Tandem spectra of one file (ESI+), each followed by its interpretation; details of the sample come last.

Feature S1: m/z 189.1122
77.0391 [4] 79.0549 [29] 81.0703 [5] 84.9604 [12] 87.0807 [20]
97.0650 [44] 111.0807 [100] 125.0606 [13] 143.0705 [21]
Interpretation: Tentatively Azelaic acid, O=C(O)CCCCCCCC(=O)O or a related isomer (C9H16O4, [M+H]+). (p = 0.64). Eluted at 409 s.
Peak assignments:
77.0391 = C6H5+ loss of C3H12O4
79.0549 = C6H7+ loss of C3H10O4
81.0703 = C6H9+ loss of C3H8O4
87.0807 = C5H11O+ loss of C4H6O3
97.0650 = C6H9O+ loss of C3H8O3
111.0807 = C7H11O+ loss of C2H6O3
125.0606 = C7H9O2+ loss of C2H8O2
143.0705 = C7H11O3+ loss of C2H6O
Possible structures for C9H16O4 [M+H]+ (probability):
Azelaic acid, O=C(O)CCCCCCCC(=O)O (0.36)
Suberic acid monomethyl ester, COC(=O)CCCCCCC(=O)O (0.10)
Dimethyl pimelate, COC(=O)CCCCCC(=O)OC (0.07)
not listed (0.47)

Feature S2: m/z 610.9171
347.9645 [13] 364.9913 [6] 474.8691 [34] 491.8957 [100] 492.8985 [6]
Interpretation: Reads as inorganic or metal-containing ion. (p = 0.80). Eluted at 425 s.

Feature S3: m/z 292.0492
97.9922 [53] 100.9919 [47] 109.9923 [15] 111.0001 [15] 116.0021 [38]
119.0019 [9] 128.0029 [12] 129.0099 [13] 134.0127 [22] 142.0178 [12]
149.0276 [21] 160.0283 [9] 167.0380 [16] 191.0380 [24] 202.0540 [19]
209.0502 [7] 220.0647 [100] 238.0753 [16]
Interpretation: Likely calcium adduct ion: CaC12H14NO5+. (p = 0.81). Eluted at 460 s.

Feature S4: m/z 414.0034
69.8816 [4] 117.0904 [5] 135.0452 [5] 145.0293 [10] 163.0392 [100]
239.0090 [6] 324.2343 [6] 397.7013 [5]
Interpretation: No annotation. Eluted at 400 s.

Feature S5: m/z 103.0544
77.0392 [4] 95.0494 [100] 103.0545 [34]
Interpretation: Ion formula probably C8H7+. Much of the strong signal is not assigned to this ion. Eluted at 460 s.

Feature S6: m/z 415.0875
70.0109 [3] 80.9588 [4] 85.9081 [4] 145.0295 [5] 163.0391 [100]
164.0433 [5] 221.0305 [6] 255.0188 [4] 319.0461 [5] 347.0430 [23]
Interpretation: Tentative formulas, best first: C14H21N2NaO9P+ 0.36. Eluted at 400 s.

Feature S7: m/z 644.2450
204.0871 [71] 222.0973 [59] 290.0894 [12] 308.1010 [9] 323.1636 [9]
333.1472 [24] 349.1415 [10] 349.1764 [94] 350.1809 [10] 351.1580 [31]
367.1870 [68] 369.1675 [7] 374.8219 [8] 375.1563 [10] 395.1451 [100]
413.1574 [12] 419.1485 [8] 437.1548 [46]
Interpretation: Tentative formulas, best first: C31H38N3O12+ 0.16. Eluted at 462 s.

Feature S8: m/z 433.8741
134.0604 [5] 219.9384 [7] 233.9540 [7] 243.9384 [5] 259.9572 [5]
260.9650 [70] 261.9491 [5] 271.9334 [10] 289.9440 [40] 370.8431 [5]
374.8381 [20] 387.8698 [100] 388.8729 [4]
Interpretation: Reads as inorganic or metal-containing ion. (p = 0.80). Eluted at 427 s.

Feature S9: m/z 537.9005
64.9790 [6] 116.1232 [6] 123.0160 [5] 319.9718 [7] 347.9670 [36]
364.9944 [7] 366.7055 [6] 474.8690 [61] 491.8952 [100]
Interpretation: Reads as inorganic or metal-containing ion. (p = 0.65). Eluted at 426 s.

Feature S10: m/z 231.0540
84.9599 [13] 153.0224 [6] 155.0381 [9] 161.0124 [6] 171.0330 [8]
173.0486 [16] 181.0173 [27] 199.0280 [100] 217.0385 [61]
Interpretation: Reads as metal adduct ion. (p = 0.90). Eluted at 413 s.

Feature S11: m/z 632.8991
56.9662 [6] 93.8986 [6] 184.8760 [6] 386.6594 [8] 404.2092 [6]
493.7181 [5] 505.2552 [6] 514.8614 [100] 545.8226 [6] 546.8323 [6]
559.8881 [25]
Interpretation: Reads as inorganic or metal-containing ion. (p = 0.65). Eluted at 427 s.

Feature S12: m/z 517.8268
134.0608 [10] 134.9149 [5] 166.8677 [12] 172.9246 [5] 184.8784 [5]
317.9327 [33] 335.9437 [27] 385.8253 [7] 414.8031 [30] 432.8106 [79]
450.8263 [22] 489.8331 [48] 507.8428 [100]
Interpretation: Reads as inorganic or metal-containing ion. (p = 0.80). Eluted at 429 s.

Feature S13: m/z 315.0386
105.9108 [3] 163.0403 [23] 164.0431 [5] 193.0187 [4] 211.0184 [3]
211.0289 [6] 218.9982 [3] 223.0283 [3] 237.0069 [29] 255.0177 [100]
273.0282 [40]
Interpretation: Mass differences fit C2H2O to 273.0282, C2H4O2 to 255.0177. Eluted at 398 s.

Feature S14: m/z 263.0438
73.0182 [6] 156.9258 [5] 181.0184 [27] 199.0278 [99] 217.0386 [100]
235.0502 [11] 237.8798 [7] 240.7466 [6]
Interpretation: Mass differences fit CO to 235.0502, CH2O2 to 217.0386, CH2O2 + H2O to 199.0278. Eluted at 413 s.

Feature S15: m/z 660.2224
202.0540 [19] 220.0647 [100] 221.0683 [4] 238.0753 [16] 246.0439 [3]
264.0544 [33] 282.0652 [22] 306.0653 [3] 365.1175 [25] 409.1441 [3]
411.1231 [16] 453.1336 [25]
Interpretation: Tentative formulas, best first: C31H38N3O11S+ 0.16. Eluted at 461 s.

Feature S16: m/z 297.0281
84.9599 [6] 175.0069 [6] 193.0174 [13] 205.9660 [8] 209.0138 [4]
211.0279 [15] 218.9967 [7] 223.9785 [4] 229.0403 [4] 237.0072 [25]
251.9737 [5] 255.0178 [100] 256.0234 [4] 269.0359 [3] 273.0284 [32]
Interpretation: Reads as metal adduct ion. (p = 0.57). Eluted at 397 s.

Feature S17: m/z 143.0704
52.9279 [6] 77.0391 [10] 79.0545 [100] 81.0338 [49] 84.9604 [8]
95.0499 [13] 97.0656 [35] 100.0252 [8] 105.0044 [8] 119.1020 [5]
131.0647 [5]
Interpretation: Likely formula C7H10O3 ([M+H]+, ion C7H11O3+). (p = 0.88). Eluted at 408 s.
Peak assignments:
77.0391 = C6H5+ loss of CH6O3
79.0545 = C6H7+ loss of CH2O2 + H2O
81.0338 = C5H5O+ loss of C2H6O2
95.0499 = C6H7O+ loss of CH4O2
97.0656 = C6H9O+ loss of CH2O2

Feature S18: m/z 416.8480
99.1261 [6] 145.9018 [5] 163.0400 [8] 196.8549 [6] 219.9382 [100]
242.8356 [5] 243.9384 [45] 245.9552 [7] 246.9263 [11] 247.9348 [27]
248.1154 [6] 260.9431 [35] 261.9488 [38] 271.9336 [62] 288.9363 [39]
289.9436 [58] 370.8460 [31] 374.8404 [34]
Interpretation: Reads as inorganic or metal-containing ion. (p = 0.80). Eluted at 425 s.

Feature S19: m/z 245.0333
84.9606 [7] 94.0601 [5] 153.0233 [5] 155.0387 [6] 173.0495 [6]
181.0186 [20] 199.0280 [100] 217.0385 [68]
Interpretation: Mass differences fit CO to 217.0385, CH2O2 to 199.0280, CH2O2 + H2O to 181.0186. Eluted at 410 s.

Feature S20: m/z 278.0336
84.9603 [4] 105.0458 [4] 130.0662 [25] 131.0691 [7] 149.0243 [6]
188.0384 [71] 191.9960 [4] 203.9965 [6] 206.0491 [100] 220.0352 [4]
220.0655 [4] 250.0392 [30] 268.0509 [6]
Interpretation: Likely calcium adduct ion: CaC11H12NO5+. (p = 0.56). Eluted at 480 s.

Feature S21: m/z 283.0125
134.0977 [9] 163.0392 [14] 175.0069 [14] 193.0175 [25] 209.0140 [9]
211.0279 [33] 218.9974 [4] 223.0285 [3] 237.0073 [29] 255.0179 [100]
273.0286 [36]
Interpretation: Reads as metal adduct ion. (p = 0.54). Eluted at 398 s.

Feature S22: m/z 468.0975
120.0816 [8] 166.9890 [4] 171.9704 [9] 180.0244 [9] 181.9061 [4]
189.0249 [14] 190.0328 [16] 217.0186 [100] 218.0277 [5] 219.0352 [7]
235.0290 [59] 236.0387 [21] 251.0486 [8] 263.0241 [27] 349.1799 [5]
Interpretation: Unassigned. Eluted at 462 s.

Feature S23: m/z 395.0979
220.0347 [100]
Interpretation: Unknown. Eluted at 480 s.

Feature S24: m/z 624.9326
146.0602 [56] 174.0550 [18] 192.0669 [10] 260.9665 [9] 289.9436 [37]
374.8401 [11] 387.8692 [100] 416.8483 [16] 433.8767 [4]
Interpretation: Reads as inorganic or metal-containing ion. (p = 0.65). Eluted at 427 s.

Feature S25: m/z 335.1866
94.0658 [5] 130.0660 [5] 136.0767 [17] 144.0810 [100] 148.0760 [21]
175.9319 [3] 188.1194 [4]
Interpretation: Tentative formulas, best first: C20H23N4O+ 0.69. Top candidate: [M+H]+ of C20H22N4O. Assuming C20H23N4O+: main product ions: 148.0760 C9H10NO+, 144.0810 C10H10N+, 136.0767 C8H10NO+, 130.0660 C9H8N+, 94.0658 C6H8N+. Eluted at 476 s.

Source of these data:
Instrument: Thermo Fusion
Run type: standard
Material: metabolite standards
Project: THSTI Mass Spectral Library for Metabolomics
